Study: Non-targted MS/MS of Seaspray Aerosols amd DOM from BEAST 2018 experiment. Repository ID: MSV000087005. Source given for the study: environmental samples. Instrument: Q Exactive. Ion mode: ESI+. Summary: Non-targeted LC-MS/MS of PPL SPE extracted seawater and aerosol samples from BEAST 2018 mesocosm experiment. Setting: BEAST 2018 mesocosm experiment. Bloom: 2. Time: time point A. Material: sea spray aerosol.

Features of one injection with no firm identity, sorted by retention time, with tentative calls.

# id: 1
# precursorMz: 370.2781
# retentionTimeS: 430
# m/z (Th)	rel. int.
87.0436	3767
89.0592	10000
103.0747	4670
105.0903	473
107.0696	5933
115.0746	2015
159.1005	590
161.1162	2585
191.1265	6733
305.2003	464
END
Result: Ion C17H40NO7+, likely [M+NH4]+ of C17H36O7; structure open.
Peak assignments: m/z 87.0436 C4H7O2+ | m/z 89.0592 C4H9O2+ | m/z 103.0747 C5H11O2+ | m/z 105.0903 C5H13O2+ | m/z 107.0696 C4H11O3+ | m/z 115.0746 C6H11O2+ | m/z 159.1005 C8H15O3+ | m/z 161.1162 C8H17O3+ | m/z 191.1265 C9H19O4+ loss of C8H21NO3

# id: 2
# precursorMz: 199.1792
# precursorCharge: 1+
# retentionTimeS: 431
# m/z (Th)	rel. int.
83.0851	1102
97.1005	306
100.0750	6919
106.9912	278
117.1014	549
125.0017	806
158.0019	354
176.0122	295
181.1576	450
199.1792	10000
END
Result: Ion C11H23N2O+, likely [M+H]+ of C11H22N2O; structure open.
Peak assignments: m/z 83.0851 C6H11+ loss of C5H12N2O | m/z 97.1005 C7H13+ loss of C4H10N2O | m/z 100.0750 C5H10NO+ loss of C6H13N | m/z 117.1014 C5H13N2O+ loss of C6H10 | m/z 199.1792 C11H23N2O+ precursor

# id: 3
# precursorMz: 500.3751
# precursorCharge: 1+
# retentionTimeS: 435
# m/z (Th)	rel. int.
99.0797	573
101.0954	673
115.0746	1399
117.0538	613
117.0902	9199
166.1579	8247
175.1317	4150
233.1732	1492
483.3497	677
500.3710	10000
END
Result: By mass alone: 166.1579 C11H20N+, 117.0902 C6H13O2+, 117.0538 C5H9O3+, 115.0746 C6H11O2+, 101.0954 C6H13O+, 99.0797 C6H11O+.

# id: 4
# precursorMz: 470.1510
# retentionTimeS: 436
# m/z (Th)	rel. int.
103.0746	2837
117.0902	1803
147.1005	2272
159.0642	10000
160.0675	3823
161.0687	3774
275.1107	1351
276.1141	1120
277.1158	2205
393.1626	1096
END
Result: By mass alone: 159.0642 C7H11O4+, 147.1005 C7H15O3+, 117.0902 C6H13O2+, 103.0746 C5H11O2+.

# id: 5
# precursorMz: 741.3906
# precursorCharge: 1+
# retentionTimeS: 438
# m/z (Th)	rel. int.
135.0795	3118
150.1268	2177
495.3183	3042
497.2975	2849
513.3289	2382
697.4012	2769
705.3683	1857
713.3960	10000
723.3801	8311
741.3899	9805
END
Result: Mass differences fit H2O to 723.3801, CO to 713.3960, 2 H2O to 705.3683, CO2 to 697.4012. Ranked ion formulas (unconfirmed): C40H57N2O11+ (97% of fragment height). If right, neutral C40H56N2O11, [M+H]+. Under C40H57N2O11+: fragments: 723.3801 C40H55N2O10+, 713.3960 C39H57N2O10+, 705.3683 C40H53N2O9+, 697.4012 C39H57N2O9+, 513.3289 C30H45N2O5+, 497.2975 C29H41N2O5+, 495.3183 C30H43N2O4+, 150.1268 C10H16N+, 135.0795 C9H11O+.

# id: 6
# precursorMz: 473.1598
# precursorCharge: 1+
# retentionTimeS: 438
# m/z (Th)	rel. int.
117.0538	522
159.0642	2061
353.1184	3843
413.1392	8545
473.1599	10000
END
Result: Tentatively CC(=O)OCC(COC(C)=O)OCC(COC(COC(C)=O)COC(C)=O)OC(C)=O or a related isomer (C19H30O12, [M+Na]+).
Peak assignments: m/z 117.0538 C5H9O3+ | m/z 159.0642 C7H11O4+ | m/z 353.1184 C15H22NaO8+ loss of C4H8O4 | m/z 413.1392 C17H26NaO10+ loss of C2H4O2 | m/z 473.1599 C19H30NaO12+ precursor
Ranked candidates for C19H30O12 [M+Na]+: CC(=O)OCC(COC(C)=O)OCC(COC(COC(C)=O)COC(C)=O)OC(C)=O, p=0.23 | CC(=O)OCC(COCC(COC(C)=O)OC(COC(C)=O)COC(C)=O)OC(C)=O, p=0.12 | CC(=O)OCC(COCC(COCC(COC(C)=O)OC(C)=O)OC(C)=O)OC(C)=O (in silico), p=0.03 | CC(=O)OCC(COCC(COC(C)=O)OC(C)=O)OCC(COC(C)=O)OC(C)=O (in silico), p=0.03 | none of these, p=0.59

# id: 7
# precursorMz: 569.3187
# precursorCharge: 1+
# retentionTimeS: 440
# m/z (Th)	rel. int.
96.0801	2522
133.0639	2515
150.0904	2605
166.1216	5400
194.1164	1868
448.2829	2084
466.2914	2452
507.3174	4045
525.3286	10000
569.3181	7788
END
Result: Mass differences fit CO2 to 525.3286. Ranked ion formulas (unconfirmed): C32H45N2O7+ (100% of fragment height). Under C32H45N2O7+: main product ions: 525.3286 C31H45N2O5+, 507.3174 C31H43N2O4+, 466.2914 C29H40NO4+, 448.2829 C29H38NO3+, 194.1164 C11H16NO2+, 166.1216 C10H16NO+, 150.0904 C9H12NO+, 133.0639 C9H9O+, 96.0801 C6H10N+.

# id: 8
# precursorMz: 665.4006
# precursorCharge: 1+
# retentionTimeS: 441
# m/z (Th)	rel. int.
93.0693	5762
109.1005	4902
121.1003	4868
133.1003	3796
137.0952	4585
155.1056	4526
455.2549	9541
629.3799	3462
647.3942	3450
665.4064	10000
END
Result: Mass differences fit 2 H2O to 629.3799. Ranked ion formulas (unconfirmed): C40H57O8+ (87% of fragment height). If right, neutral C40H56O8, [M+H]+. Under C40H57O8+: main product ions: 629.3799 C40H53O6+, 155.1056 C9H15O2+, 137.0952 C9H13O+, 133.1003 C10H13+, 121.1003 C9H13+, 109.1005 C8H13+, 93.0693 C7H9+.

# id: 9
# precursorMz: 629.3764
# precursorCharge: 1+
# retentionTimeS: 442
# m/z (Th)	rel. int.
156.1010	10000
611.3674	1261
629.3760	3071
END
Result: By mass alone: 156.1010 C8H14NO2+.

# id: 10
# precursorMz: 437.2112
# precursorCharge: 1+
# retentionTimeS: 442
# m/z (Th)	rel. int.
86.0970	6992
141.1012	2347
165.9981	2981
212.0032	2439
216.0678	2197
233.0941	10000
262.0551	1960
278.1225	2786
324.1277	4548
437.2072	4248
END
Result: By mass alone: 141.1012 C7H13N2O+.

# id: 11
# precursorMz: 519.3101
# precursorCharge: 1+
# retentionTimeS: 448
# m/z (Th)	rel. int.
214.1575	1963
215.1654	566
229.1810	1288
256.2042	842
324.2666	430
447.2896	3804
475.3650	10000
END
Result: Ion formula probably C24H48NaO10+. This scan alone may not settle the call.

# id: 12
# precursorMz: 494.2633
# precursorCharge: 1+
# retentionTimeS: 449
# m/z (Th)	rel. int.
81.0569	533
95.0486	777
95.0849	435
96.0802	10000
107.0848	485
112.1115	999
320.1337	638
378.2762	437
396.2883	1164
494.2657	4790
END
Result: Mass differences fit H3PO4 to 396.2883. Ranked ion formulas (unconfirmed): C26H41NO6P+ (91% of fragment height). If right, neutral C26H40NO6P, [M+H]+. Under C26H41NO6P+: assigned ions: 396.2883 C26H38NO2+, 112.1115 C7H14N+, 107.0848 C8H11+, 96.0802 C6H10N+, 95.0849 C7H11+, 95.0486 C6H7O+.

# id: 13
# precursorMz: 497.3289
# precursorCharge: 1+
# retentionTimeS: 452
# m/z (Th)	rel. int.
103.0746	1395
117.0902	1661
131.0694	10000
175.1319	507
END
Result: Ion formula probably C24H49O10+.
Peak assignments: m/z 103.0746 C5H11O2+ | m/z 117.0902 C6H13O2+ | m/z 131.0694 C6H11O3+ | m/z 175.1319 C9H19O3+

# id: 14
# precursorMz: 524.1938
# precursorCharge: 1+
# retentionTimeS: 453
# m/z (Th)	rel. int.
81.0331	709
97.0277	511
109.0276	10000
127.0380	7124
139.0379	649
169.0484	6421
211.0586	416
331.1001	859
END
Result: Tentatively CC(=O)OCC(COC(C)=O)OC1OC(COC(C)=O)C(OC(C)=O)C(OC(C)=O)C1OC(C)=O or a related isomer (C21H30O14, [M+NH4]+). Likely class: Carboxylic acids and derivatives.
Peak assignments: m/z 81.0331 C5H5O+ | m/z 97.0277 C5H5O2+ | m/z 109.0276 C6H5O2+ | m/z 127.0380 C6H7O3+ | m/z 139.0379 C7H7O3+ | m/z 169.0484 C8H9O4+ | m/z 211.0586 C10H11O5+ | m/z 331.1001 C14H19O9+ loss of C7H15NO5
Ranked candidates for C21H30O14 [M+NH4]+: CC(=O)OCC(COC(C)=O)OC1OC(COC(C)=O)C(OC(C)=O)C(OC(C)=O)C1OC(C)=O, p=0.24 | CC(=O)OCC(COC1OC(COC(C)=O)C(OC(C)=O)C(OC(C)=O)C1OC(C)=O)OC(C)=O, p=0.12 | none of these, p=0.64

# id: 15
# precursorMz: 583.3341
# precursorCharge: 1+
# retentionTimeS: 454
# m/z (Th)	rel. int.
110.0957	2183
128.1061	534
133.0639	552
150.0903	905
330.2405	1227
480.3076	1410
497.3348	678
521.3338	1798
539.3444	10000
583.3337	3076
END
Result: Ion C33H47N2O7+, likely [M+H]+ of C33H46N2O7; structure open.
Peak assignments: m/z 110.0957 C7H12N+ | m/z 128.1061 C7H14NO+ | m/z 133.0639 C9H9O+ | m/z 150.0903 C9H12NO+ | m/z 330.2405 C21H32NO2+ | m/z 480.3076 C30H42NO4+ loss of C3H5NO3 | m/z 497.3348 C30H45N2O4+ loss of C3H2O3 | m/z 521.3338 C32H45N2O4+ loss of CH2O3 | m/z 539.3444 C32H47N2O5+ loss of CO2 | m/z 583.3337 C33H47N2O7+ precursor

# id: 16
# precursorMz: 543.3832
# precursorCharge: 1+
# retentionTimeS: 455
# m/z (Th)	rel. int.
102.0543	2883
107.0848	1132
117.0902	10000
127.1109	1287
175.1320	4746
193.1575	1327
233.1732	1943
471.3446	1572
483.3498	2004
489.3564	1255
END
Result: By mass alone: 127.1109 C8H15O+, 117.0902 C6H13O2+, 107.0848 C8H11+, 102.0543 C4H8NO2+.

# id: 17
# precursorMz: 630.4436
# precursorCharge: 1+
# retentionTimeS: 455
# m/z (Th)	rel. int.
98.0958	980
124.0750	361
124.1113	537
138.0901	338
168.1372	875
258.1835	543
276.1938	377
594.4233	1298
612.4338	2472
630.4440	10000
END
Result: Ion C36H60N3O6+, likely [M+H]+ of C36H59N3O6; structure open.
Peak assignments: m/z 98.0958 C6H12N+ | m/z 124.0750 C7H10NO+ | m/z 124.1113 C8H14N+ | m/z 138.0901 C8H12NO+ | m/z 168.1372 C10H18NO+ | m/z 258.1835 C17H24NO+ | m/z 276.1938 C17H26NO2+ | m/z 594.4233 C36H56N3O4+ loss of 2 H2O | m/z 612.4338 C36H58N3O5+ loss of H2O | m/z 630.4440 C36H60N3O6+ precursor

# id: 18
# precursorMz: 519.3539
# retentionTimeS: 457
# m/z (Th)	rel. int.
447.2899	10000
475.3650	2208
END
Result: Ion formula probably C33H47N2O3+. This scan alone may not settle the call.
Peak assignments: m/z 447.2899 C33H37N+• | m/z 475.3650 C32H47N2O+ loss of CO2

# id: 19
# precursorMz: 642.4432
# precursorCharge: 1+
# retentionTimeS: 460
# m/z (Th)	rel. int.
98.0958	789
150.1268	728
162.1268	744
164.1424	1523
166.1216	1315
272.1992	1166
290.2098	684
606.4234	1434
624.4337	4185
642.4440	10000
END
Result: Ion formula probably C37H60N3O6+.
Peak assignments: m/z 98.0958 C6H12N+ | m/z 150.1268 C10H16N+ | m/z 162.1268 C11H16N+ | m/z 164.1424 C11H18N+ | m/z 166.1216 C10H16NO+ | m/z 272.1992 C18H26NO+ | m/z 290.2098 C18H28NO2+ | m/z 606.4234 C37H56N3O4+ loss of 2 H2O | m/z 624.4337 C37H58N3O5+ loss of H2O | m/z 642.4440 C37H60N3O6+ precursor

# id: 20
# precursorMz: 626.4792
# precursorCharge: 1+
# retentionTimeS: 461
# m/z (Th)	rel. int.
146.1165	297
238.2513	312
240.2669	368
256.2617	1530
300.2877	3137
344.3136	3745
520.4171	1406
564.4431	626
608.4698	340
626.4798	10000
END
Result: Ion formula probably C32H68NO10+.
Peak assignments: m/z 146.1165 C7H16NO2+ | m/z 238.2513 C16H32N+ | m/z 240.2669 C16H34N+ | m/z 256.2617 C16H34NO+ | m/z 300.2877 C18H38NO2+ | m/z 344.3136 C20H42NO3+ | m/z 520.4171 C28H58NO7+ loss of C4H10O3 | m/z 564.4431 C30H62NO8+ loss of C2H6O2 | m/z 608.4698 C32H66NO9+ loss of H2O | m/z 626.4798 C32H68NO10+ precursor
Ranked candidates for C32H67NO10 [M+H]+: CCCCCCCCCCCCN(CCOCCOCCO)CCOCCOCCOCCOCCOCCOCCO (in silico), p=0.19 | none of these, p=0.81

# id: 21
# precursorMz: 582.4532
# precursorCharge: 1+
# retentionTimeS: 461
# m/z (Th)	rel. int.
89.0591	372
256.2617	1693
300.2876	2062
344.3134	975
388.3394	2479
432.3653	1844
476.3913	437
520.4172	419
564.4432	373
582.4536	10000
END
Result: Mass differences fit H2O to 564.4432. Ranked ion formulas (unconfirmed): C30H64NO9+ (97% of fragment height). If right, neutral C30H63NO9, [M+H]+. Under C30H64NO9+: assigned ions: 564.4432 C30H62NO8+, 520.4172 C28H58NO7+, 476.3913 C26H54NO6+, 432.3653 C24H50NO5+, 388.3394 C22H46NO4+, 344.3134 C20H42NO3+, 300.2876 C18H38NO2+, 256.2617 C16H34NO+, 89.0591 C4H9O2+.

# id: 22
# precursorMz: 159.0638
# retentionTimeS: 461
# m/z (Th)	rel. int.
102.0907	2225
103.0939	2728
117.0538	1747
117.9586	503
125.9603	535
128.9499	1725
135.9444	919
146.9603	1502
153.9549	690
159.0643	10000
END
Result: Reads as inorganic or metal-containing ion. This scan alone may not settle the call.

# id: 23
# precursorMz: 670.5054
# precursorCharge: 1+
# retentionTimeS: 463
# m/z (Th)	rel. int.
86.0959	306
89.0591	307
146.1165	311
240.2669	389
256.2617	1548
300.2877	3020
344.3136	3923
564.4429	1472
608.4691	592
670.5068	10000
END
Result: Ion C34H72NO11+, likely [M+H]+ of C34H71NO11; structure open.
Peak assignments: m/z 86.0959 C5H12N+ | m/z 89.0591 C4H9O2+ | m/z 146.1165 C7H16NO2+ | m/z 240.2669 C16H34N+ | m/z 256.2617 C16H34NO+ | m/z 300.2877 C18H38NO2+ | m/z 344.3136 C20H42NO3+ | m/z 564.4429 C30H62NO8+ loss of C4H10O3 | m/z 608.4691 C32H66NO9+ loss of C2H6O2 | m/z 670.5068 C34H72NO11+ precursor
Ranked candidates for C34H71NO11 [M+H]+: CCCCCCCCCCCCN(CCOCCOCCO)CCOCCOCCOCCOCCOCCOCCOCCO (in silico), p=0.19 | none of these, p=0.81

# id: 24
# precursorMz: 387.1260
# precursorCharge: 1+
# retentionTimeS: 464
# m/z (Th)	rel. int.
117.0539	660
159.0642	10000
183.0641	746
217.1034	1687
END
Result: Ion formula probably C17H23O10+.
Peak assignments: m/z 117.0539 C5H9O3+ | m/z 159.0642 C7H11O4+ | m/z 183.0641 C9H11O4+

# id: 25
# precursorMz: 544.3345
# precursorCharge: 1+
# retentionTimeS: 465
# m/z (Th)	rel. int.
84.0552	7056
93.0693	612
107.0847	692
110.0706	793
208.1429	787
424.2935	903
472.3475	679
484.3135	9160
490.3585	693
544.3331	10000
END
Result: Ion formula probably C30H46N3O6+. The call may need more than this one scan.
Peak assignments: m/z 84.0552 C3H6N3+ | m/z 93.0693 C7H9+ | m/z 107.0847 C8H11+ | m/z 110.0706 C5H8N3+ | m/z 208.1429 C11H18N3O+ | m/z 424.2935 C26H38N3O2+ loss of C4H8O4 | m/z 484.3135 C28H42N3O4+ loss of C2H4O2 | m/z 544.3331 C30H46N3O6+ precursor

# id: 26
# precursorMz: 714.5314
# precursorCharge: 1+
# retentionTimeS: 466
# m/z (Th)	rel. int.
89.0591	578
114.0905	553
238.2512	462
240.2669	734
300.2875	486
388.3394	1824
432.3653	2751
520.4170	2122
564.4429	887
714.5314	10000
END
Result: Ion formula probably C36H76NO12+.
Peak assignments: m/z 89.0591 C4H9O2+ | m/z 114.0905 C6H12NO+ | m/z 238.2512 C16H32N+ | m/z 240.2669 C16H34N+ | m/z 300.2875 C18H38NO2+ | m/z 388.3394 C22H46NO4+ | m/z 432.3653 C24H50NO5+ | m/z 520.4170 C28H58NO7+ loss of C8H18O5 | m/z 564.4429 C30H62NO8+ loss of C6H14O4 | m/z 714.5314 C36H76NO12+ precursor
Ranked candidates for C36H75NO12 [M+H]+: CCCCCCCCCCCCN(CCOCCOCCOCCOCCOCCO)CCOCCOCCOCCOCCOCCO (in silico), p=0.16 | none of these, p=0.84

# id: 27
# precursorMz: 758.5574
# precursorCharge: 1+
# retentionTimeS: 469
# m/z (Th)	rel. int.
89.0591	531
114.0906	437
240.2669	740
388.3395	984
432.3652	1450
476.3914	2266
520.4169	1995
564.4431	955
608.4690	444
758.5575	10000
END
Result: Ion formula probably C38H80NO13+.
Peak assignments: m/z 89.0591 C4H9O2+ | m/z 114.0906 C6H12NO+ | m/z 240.2669 C16H34N+ | m/z 388.3395 C22H46NO4+ | m/z 432.3652 C24H50NO5+ | m/z 476.3914 C26H54NO6+ | m/z 520.4169 C28H58NO7+ | m/z 564.4431 C30H62NO8+ loss of C8H18O5 | m/z 608.4690 C32H66NO9+ loss of C6H14O4 | m/z 758.5575 C38H80NO13+ precursor
Ranked candidates for C38H79NO13 [M+H]+: CCCCCCCCCCCCN(CCOCCOCCOCCOCCO)CCOCCOCCOCCOCCOCCOCCOCCO (in silico), p=0.09 | CCCCCCCCCCCCN(CCOCCOCCOCCOCCOCCO)CCOCCOCCOCCOCCOCCOCCO (in silico), p=0.05 | none of these, p=0.86

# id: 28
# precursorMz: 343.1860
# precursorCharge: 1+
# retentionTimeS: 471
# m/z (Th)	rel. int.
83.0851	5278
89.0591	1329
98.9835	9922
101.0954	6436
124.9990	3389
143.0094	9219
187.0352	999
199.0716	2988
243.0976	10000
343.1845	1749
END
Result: Tentatively bis(2-butoxyethyl) 2-hydroxyethyl phosphate, CCCCOCCOP(=O)(OCCO)OCCOCCCC or a related isomer (C14H31O7P, [M+H]+). Likely class: Organic phosphoric acids and derivatives.
Peak assignments: m/z 83.0851 C6H11+ | m/z 89.0591 C4H9O2+ | m/z 98.9835 H4O4P+ | m/z 101.0954 C6H13O+ | m/z 124.9990 C2H6O4P+ | m/z 143.0094 C2H8O5P+ | m/z 187.0352 C4H12O6P+ loss of C10H20O | m/z 199.0716 C6H16O5P+ loss of C8H16O2 | m/z 243.0976 C8H20O6P+ loss of C6H12O | m/z 343.1845 C14H32O7P+ precursor
Ranked candidates for C14H31O7P [M+H]+: bis(2-butoxyethyl) 2-hydroxyethyl phosphate, CCCCOCCOP(=O)(OCCO)OCCOCCCC, p=0.48 | CCCCOCCOCCOP(=O)(O)OCCOCCCC (in silico), p=0.05 | none of these, p=0.47

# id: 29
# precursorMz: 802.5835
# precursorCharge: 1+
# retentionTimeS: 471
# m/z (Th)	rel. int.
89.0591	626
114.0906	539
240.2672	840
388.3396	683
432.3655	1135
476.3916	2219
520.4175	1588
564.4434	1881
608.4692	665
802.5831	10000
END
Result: Ion formula probably C40H84NO14+.
Peak assignments: m/z 89.0591 C4H9O2+ | m/z 114.0906 C6H12NO+ | m/z 240.2672 C16H34N+ | m/z 388.3396 C22H46NO4+ | m/z 432.3655 C24H50NO5+ | m/z 476.3916 C26H54NO6+ | m/z 520.4175 C28H58NO7+ | m/z 564.4434 C30H62NO8+ | m/z 608.4692 C32H66NO9+ loss of C8H18O5 | m/z 802.5831 C40H84NO14+ precursor
Ranked candidates for C40H83NO14 [M+H]+: CCCCCCCCCCCCN(CCOCCOCCOCCOCCOCCO)CCOCCOCCOCCOCCOCCOCCOCCO, p=0.30 | CCCCCCCCCCCCN(CCOCCOCCOCCOCCOCCOCCO)CCOCCOCCOCCOCCOCCOCCO, p=0.19 | none of these, p=0.51

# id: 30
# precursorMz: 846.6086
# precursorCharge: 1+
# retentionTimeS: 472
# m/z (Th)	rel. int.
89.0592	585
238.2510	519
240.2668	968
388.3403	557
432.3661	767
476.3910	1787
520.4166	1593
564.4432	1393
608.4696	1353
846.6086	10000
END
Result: Ion formula probably C42H88NO15+.
Peak assignments: m/z 89.0592 C4H9O2+ | m/z 238.2510 C16H32N+ | m/z 240.2668 C16H34N+ | m/z 388.3403 C22H46NO4+ | m/z 432.3661 C24H50NO5+ | m/z 476.3910 C26H54NO6+ | m/z 520.4166 C28H58NO7+ | m/z 564.4432 C30H62NO8+ | m/z 608.4696 C32H66NO9+ | m/z 846.6086 C42H88NO15+ precursor
Ranked candidates for C42H87NO15 [M+H]+: CCCCCCCCCCCCN(CCOCCOCCOCCOCCOCCOCCO)CCOCCOCCOCCOCCOCCOCCOCCO, p=0.41 | none of these, p=0.59

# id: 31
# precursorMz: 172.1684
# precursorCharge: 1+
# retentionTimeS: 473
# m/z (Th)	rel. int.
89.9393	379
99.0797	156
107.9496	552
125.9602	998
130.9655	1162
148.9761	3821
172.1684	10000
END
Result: Ion formula probably C10H22NO+.

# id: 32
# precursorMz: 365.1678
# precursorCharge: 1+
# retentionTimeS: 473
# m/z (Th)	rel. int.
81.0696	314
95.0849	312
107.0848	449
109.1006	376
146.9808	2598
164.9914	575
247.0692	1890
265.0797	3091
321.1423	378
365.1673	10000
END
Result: [M+Na]+ of C14H31O7P; best candidate, uncertain: bis(2-butoxyethyl) 2-hydroxyethyl phosphate, CCCCOCCOP(=O)(OCCO)OCCOCCCC.
Peak assignments: m/z 81.0696 C6H9+ | m/z 95.0849 C7H11+ | m/z 107.0848 C8H11+ | m/z 109.1006 C8H13+ | m/z 146.9808 C2H5NaO4P+ | m/z 164.9914 C2H7NaO5P+ | m/z 247.0692 C8H17NaO5P+ loss of C6H14O2 | m/z 265.0797 C8H19NaO6P+ loss of C6H12O | m/z 321.1423 C12H27NaO6P+ loss of C2H4O | m/z 365.1673 C14H31NaO7P+ precursor
Ranked candidates for C14H31O7P [M+Na]+: bis(2-butoxyethyl) 2-hydroxyethyl phosphate, CCCCOCCOP(=O)(OCCO)OCCOCCCC, p=0.69 | none of these, p=0.31

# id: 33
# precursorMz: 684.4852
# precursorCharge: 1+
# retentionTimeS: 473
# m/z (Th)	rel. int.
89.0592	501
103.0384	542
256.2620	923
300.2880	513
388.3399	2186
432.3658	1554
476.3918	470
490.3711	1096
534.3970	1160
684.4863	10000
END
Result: Ranked ion formulas (unconfirmed): C34H70NO12+ (92% of fragment height). Under C34H70NO12+: main product ions: 534.3970 C28H56NO8+, 490.3711 C26H52NO7+, 476.3918 C26H54NO6+, 432.3658 C24H50NO5+, 388.3399 C22H46NO4+, 300.2880 C18H38NO2+, 256.2620 C16H34NO+, 103.0384 C4H7O3+, 89.0592 C4H9O2+.

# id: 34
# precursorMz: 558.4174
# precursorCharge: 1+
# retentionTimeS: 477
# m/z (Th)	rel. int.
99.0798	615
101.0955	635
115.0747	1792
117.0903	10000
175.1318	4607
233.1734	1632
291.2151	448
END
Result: [M+NH4]+ of C27H56O10; best candidate, uncertain: PPG (9), CC(O)COC(C)COC(C)COC(C)COC(C)COC(C)COC(C)COC(C)COC(C)CO.
Peak assignments: m/z 99.0798 C6H11O+ | m/z 101.0955 C6H13O+ | m/z 115.0747 C6H11O2+ | m/z 117.0903 C6H13O2+ | m/z 175.1318 C9H19O3+ | m/z 233.1734 C12H25O4+ | m/z 291.2151 C15H31O5+
Ranked candidates for C27H56O10 [M+NH4]+: PPG (9), CC(O)COC(C)COC(C)COC(C)COC(C)COC(C)COC(C)COC(C)COC(C)CO, p=0.67 | none of these, p=0.33
